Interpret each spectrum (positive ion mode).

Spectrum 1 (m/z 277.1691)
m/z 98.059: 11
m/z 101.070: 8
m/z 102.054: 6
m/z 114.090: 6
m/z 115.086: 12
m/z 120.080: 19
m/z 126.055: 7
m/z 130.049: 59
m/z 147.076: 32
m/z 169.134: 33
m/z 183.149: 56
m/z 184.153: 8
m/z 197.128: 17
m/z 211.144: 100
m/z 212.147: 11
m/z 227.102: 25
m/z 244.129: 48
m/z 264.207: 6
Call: Small ions: 115.086 C5H11N2O+, 102.054 C4H8NO2+, 101.070 C4H9N2O+. No confident formula. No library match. Observed at 257 s.

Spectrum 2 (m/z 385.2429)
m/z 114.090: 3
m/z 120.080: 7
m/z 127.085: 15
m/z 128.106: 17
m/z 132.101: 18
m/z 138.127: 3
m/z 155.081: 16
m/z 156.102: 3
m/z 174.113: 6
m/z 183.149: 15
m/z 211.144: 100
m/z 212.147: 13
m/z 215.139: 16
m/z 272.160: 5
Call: C18H33N4O5+; most likely C18H32N4O5 as [M+H]+. No structure assigned. This scan alone may not settle the call. Confidence 0.90. Observed at 247 s.
Chance of each structure for C18H32N4O5 [M+H]+: CC(C)CC(N)C(=O)NCC(=O)N1CCCC1C(=O)NC(C(=O)O)C(C)C (in silico) 8% | CCC(C)C(N)C(=O)NCC(=O)N1CCCC1C(=O)NC(C(=O)O)C(C)C (in silico) 6% | none of these 86%

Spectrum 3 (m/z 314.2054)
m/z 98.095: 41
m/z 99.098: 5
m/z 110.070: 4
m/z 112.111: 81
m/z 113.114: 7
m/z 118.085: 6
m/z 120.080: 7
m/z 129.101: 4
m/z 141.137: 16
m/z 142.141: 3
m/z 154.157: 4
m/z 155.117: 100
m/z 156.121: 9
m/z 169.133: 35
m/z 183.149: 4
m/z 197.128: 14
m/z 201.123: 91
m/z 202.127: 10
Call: C15H28N3O4+; most likely C15H27N3O4 as [M+H]+. No structure assigned. Confidence 0.71. Observed at 239 s.

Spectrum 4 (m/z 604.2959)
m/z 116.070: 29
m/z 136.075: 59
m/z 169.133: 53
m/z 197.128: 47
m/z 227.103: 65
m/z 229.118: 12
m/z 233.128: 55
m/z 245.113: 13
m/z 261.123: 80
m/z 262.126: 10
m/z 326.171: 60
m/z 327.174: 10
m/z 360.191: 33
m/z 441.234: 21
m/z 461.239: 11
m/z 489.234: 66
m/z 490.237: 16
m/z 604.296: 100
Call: Main product ions: 489.234 C24H33N4O7+, 233.128 C13H17N2O2+, 197.128 C10H17N2O2+, 169.133 C9H17N2O+, 136.075 C8H10NO+, 116.070 C5H10NO2+. Likely beta-casochemotide-1, CC(C)C(NC(=O)C1CCCN1C(=O)C(N)Cc1ccc(O)cc1)C(=O)NC(CCC(=O)O)C(=O)N1CCCC1C(=O)O or a close isomer (C29H41N5O9, [M+H]+). Confidence 0.74. Observed at 251 s.
Chance of each structure for C29H41N5O9 [M+H]+: beta-casochemotide-1, CC(C)C(NC(=O)C1CCCN1C(=O)C(N)Cc1ccc(O)cc1)C(=O)NC(CCC(=O)O)C(=O)N1CCCC1C(=O)O 74% | none of these 26%

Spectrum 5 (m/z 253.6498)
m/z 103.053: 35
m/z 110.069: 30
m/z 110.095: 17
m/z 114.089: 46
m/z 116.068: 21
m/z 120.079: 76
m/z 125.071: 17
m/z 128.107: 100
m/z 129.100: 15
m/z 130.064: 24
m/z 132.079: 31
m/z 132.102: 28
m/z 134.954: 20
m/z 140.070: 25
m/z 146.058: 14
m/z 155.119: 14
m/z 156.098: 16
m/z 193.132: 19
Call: No confident formula. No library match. Observed at 238 s.

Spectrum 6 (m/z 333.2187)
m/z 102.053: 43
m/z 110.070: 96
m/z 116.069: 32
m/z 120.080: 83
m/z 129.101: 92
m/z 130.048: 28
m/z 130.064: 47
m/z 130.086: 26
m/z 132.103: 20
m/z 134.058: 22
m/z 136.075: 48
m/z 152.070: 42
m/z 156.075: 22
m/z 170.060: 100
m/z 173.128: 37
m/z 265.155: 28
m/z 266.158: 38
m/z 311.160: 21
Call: Mass differences fit C5H8 to 265.155. Small ions: 132.103 C6H14NO2+, 116.069 C5H10NO2+, 102.053 C4H8NO2+. Ranked ion formulas (unconfirmed): C16H33N2O3S+ (score 0.23, explains 93%). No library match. Observed at 227 s.

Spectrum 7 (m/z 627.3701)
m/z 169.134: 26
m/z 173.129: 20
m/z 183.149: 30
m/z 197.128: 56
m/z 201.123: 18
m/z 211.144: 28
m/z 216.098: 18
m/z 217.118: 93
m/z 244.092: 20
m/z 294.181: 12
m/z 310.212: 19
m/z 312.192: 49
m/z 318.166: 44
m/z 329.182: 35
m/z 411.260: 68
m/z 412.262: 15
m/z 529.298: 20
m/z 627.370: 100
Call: Fragment formulas: 211.144 C11H19N2O2+, 201.123 C9H17N2O3+, 197.128 C10H17N2O2+, 183.149 C10H19N2O+, 173.129 C8H17N2O2+, 169.134 C9H17N2O+. [M+H]+ of C29H50N6O9; a weak lead is CCC(C)C(NC(=O)C1CCCN1C(=O)C(N)C(C)C)C(=O)NC(C(=O)N1CCCC1C(=O)NC(C(=O)O)C(C)O)C(C)O or something close to it. Confidence 0.52. Observed at 245 s.
Chance of each structure for C29H50N6O9 [M+H]+: CCC(C)C(NC(=O)C1CCCN1C(=O)C(N)C(C)C)C(=O)NC(C(=O)N1CCCC1C(=O)NC(C(=O)O)C(C)O)C(C)O 26% | CC(C)CC(NC(=O)C1CCCN1C(=O)C(N)C(C)C)C(=O)NC(C(=O)N1CCCC1C(=O)NC(C(=O)O)C(C)O)C(C)O (in silico) 6% | none of these 68%

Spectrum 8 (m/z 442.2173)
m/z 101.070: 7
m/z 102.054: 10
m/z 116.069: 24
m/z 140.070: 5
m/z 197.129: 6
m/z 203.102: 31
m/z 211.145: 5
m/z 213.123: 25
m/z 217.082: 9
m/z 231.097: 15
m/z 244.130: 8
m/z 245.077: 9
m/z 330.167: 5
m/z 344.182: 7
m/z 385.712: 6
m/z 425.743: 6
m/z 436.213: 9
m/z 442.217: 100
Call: Small ions: 116.069 C5H10NO2+, 102.054 C4H8NO2+, 101.070 C4H9N2O+. No confident formula. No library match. Observed at 240 s.

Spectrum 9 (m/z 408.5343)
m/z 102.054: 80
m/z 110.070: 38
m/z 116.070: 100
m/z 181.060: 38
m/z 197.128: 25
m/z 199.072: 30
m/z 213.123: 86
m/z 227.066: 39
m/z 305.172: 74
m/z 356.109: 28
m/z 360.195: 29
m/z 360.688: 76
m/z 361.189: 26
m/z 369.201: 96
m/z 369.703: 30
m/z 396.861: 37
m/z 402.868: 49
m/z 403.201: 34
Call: Small ions: 116.070 C5H10NO2+, 102.054 C4H8NO2+. No confident formula. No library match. Observed at 242 s.

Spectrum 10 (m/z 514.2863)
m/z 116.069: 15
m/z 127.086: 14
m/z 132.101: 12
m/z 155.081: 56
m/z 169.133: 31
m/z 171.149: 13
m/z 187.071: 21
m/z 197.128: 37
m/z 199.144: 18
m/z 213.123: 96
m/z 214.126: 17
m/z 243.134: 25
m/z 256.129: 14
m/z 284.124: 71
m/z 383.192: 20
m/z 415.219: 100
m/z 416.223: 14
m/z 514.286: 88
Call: C23H40N5O8+; most likely C23H39N5O8 as [M+H]+. No structure assigned. Confidence 0.76. Observed at 246 s.

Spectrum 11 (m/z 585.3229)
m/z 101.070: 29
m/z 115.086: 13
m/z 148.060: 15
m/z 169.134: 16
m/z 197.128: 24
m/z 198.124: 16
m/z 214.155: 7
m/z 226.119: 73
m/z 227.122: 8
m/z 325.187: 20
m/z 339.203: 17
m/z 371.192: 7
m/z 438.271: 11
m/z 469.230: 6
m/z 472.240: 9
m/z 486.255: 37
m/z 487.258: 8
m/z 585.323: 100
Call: [M+H]+ of C26H44N6O9; a weak lead is CC(C)CC(NC(=O)C(CCC(N)=O)NC(=O)C1CCCN1C(=O)C(N)C(C)C)C(=O)NC(CCC(=O)O)C(=O)O or something close to it. Class: Polypeptides. Confidence 0.52. Observed at 250 s.
Chance of each structure for C26H44N6O9 [M+H]+: CC(C)CC(NC(=O)C(CCC(N)=O)NC(=O)C1CCCN1C(=O)C(N)C(C)C)C(=O)NC(CCC(=O)O)C(=O)O 22% | CCC(C)C(NC(=O)C(CCC(N)=O)NC(=O)C1CCCN1C(=O)C(N)C(C)C)C(=O)NC(CCC(=O)O)C(=O)O (in silico) 4% | none of these 74%

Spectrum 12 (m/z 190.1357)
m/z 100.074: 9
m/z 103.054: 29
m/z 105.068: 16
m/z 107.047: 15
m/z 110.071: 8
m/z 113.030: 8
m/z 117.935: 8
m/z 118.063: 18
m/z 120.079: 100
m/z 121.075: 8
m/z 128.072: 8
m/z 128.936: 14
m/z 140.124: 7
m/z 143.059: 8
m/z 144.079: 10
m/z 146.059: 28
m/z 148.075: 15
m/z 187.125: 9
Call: No confident formula. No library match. Observed at 258 s.

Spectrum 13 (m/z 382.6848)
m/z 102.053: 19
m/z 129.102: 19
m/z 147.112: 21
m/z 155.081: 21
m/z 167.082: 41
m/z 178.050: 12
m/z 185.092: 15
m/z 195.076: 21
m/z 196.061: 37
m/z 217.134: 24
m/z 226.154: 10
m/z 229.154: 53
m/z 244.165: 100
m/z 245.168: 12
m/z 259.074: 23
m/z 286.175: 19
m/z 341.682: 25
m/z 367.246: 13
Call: Small ions: 102.053 C4H8NO2+. No confident formula. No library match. Observed at 223 s.

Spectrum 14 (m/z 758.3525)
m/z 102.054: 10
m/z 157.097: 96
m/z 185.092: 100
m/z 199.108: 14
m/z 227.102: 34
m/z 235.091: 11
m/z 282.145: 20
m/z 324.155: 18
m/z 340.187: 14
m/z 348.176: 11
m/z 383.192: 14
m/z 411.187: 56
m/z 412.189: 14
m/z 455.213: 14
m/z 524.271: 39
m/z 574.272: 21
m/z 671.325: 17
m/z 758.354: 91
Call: Tentative composition C32H52N7O14+. Confidence 0.68. Observed at 235 s.

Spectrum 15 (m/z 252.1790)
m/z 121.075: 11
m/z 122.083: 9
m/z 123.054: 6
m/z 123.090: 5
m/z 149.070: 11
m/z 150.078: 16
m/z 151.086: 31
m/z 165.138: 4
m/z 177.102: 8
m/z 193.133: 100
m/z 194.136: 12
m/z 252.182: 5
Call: Tentative composition C12H22N5O+. This scan alone may not settle the call. Confidence 0.61. Observed at 223 s.
Chance of each structure for C12H21N5O [M+H]+: CC(C)C1C(=O)C(CCCNC(=N)N)=NC=C1N 12% | CCC(C)c1ncc(CCCNC(=N)N)[nH]c1=O (in silico) 5% | Arglecin, CC(C)Cc1ncc(CCCNC(=N)N)[nH]c1=O 4% | none of these 79%

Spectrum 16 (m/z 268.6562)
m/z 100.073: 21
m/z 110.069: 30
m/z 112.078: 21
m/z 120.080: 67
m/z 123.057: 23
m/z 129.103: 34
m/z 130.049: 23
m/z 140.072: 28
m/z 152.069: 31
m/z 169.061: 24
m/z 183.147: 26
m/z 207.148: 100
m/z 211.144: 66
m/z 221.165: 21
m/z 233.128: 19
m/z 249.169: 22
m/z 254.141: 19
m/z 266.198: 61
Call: No confident formula. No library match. Observed at 258 s.

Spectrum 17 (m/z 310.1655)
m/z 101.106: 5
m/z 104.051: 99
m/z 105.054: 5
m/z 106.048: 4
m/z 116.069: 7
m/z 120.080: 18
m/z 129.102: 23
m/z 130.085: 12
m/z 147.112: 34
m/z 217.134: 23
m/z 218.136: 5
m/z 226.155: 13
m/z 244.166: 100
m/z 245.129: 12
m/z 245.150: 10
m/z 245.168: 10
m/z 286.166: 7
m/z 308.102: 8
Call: Small ions: 116.069 C5H10NO2+, 101.106 C5H13N2+. No confident formula. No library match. Observed at 256 s.

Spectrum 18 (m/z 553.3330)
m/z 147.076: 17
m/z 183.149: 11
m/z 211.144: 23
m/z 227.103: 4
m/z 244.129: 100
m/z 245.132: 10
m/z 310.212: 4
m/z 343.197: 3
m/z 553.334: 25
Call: [M+H]+ of C26H44N6O7; a weak lead is CC(C)CC(N)C(=O)N1CCCC1C(=O)NC(C(=O)N1CCCC1C(=O)NC(CCC(N)=O)C(=O)O)C(C)C or something close to it. Confidence 0.54. Observed at 250 s.
Chance of each structure for C26H44N6O7 [M+H]+: CC(C)CC(N)C(=O)N1CCCC1C(=O)NC(C(=O)N1CCCC1C(=O)NC(CCC(N)=O)C(=O)O)C(C)C 54% | CCC(C)C(N)C(=O)N1CCCC1C(=O)NC(C(=O)N1CCCC1C(=O)NC(CCC(N)=O)C(=O)O)C(C)C (in silico) 7% | none of these 39%

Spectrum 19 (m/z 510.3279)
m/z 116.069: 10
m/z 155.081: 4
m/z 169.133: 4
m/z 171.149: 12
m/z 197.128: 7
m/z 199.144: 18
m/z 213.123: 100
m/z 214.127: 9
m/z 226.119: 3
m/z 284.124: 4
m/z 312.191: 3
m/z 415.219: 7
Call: Likely CC(C)C(N)C(=O)NC(C(=O)NC(C(=O)N1CCCC1C(=O)N1CCCC1C(=O)O)C(C)C)C(C)C or a close isomer (C25H43N5O6, [M+H]+). Confidence 0.76. Observed at 252 s.
Chance of each structure for C25H43N5O6 [M+H]+: CC(C)C(N)C(=O)NC(C(=O)NC(C(=O)N1CCCC1C(=O)N1CCCC1C(=O)O)C(C)C)C(C)C 76% | none of these 24%

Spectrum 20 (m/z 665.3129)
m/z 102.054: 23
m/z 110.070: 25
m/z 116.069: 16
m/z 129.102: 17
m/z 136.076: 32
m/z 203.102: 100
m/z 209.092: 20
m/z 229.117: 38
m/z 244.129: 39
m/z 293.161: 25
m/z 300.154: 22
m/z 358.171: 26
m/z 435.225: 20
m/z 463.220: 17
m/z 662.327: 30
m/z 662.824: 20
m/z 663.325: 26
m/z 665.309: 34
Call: C30H45N6O11+; most likely C30H44N6O11 as [M+H]+. No structure assigned. This scan alone may not settle the call. Confidence 0.78. Observed at 236 s.

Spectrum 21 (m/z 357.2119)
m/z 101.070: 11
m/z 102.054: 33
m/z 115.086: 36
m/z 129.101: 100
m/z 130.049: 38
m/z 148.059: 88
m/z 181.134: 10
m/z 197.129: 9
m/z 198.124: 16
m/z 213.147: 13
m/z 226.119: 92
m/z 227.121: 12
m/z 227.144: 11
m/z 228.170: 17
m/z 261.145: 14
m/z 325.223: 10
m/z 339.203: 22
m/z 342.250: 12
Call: Mass differences fit H2O to 339.203, C5H7NO3 to 228.170. C16H29N4O5+; most likely C16H28N4O5 as [M+H]+. No structure assigned. This scan alone may not settle the call. Confidence 0.86. Observed at 235 s.
Chance of each structure for C16H28N4O5 [M+H]+: Pro-Gln-Ile, CCC(C)C(NC(=O)C(CCC(N)=O)NC(=O)C1CCCN1)C(=O)O 14% | none of these 86%

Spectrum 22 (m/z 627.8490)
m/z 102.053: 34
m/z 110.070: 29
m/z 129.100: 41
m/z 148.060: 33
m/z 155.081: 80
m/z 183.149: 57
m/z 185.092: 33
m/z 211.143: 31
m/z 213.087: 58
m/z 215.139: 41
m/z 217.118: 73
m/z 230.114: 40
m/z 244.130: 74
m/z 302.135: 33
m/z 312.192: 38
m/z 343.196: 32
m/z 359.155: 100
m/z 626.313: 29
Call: Small ions: 102.053 C4H8NO2+. No confident formula. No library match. Observed at 232 s.

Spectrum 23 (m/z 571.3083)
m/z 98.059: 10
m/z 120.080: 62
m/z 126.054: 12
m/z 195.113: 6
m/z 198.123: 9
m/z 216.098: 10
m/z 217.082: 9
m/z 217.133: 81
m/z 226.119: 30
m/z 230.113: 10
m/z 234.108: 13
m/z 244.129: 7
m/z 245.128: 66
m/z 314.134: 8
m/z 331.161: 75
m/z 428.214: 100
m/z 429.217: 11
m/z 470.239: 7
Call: C25H43N6O9+; most likely C25H42N6O9 as [M+H]+. No structure assigned. This scan alone may not settle the call. Confidence 0.80. Observed at 232 s.
Chance of each structure for C25H42N6O9 [M+H]+: CCC(C)C(NC(=O)C(N)CCC(=O)O)C(=O)NC(C(=O)N1CCCC1C(=O)NC(CC(N)=O)C(=O)O)C(C)C 10% | none of these 90%

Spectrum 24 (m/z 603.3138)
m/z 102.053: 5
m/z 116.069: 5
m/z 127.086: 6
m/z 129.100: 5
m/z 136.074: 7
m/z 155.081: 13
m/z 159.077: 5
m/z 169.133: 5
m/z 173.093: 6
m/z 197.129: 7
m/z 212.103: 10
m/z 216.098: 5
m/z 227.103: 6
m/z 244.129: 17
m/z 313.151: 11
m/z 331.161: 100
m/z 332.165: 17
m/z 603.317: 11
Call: Fragments: 244.129 C10H18N3O4+, 197.129 C10H17N2O2+, 173.093 C7H13N2O3+, 155.081 C7H11N2O2+, 136.074 C8H10NO+, 127.086 C6H11N2O+. C29H43N6O8+; most likely C29H42N6O8 as [M+H]+. No structure assigned. Confidence 0.87. Observed at 230 s.
Chance of each structure for C29H42N6O8 [M+H]+: CC(C)C(N)C(=O)N1CCCC1C(=O)NC(Cc1ccc(O)cc1)C(=O)N1CCCC1C(=O)NC(CCC(N)=O)C(=O)O 43% | none of these 57%

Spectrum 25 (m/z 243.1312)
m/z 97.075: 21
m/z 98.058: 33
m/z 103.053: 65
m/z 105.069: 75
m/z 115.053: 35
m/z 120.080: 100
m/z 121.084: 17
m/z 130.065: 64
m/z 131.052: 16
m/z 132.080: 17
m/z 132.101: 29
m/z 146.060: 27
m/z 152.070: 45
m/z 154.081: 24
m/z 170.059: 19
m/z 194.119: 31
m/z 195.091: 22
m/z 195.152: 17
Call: Mass differences fit C3H9NO2 to 152.070, C6H10O4 to 97.075. C11H19N2O4+; most likely C11H18N2O4 as [M+H]+. No structure assigned. This scan alone may not settle the call. Confidence 0.72. Observed at 247 s.
Chance of each structure for C11H18N2O4 [M+H]+: Pyroglutamylleucine, CC(C)CC(NC(=O)C1CCC(=O)N1)C(=O)O 9% | CC(C)CC1NC(=O)C(CCC(=O)O)NC1=O 4% | none of these 87%

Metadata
Source: Photorhabdus or Xenorhabdus
Mass spectrometer: impact
Preparation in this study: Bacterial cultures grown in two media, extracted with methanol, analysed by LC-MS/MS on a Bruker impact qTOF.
Method: Bruker impact qTOF LC-MS/MS
Material: bacterial culture extract
Extract: methanol
Title: PhotoXeno Thai screen
Tags: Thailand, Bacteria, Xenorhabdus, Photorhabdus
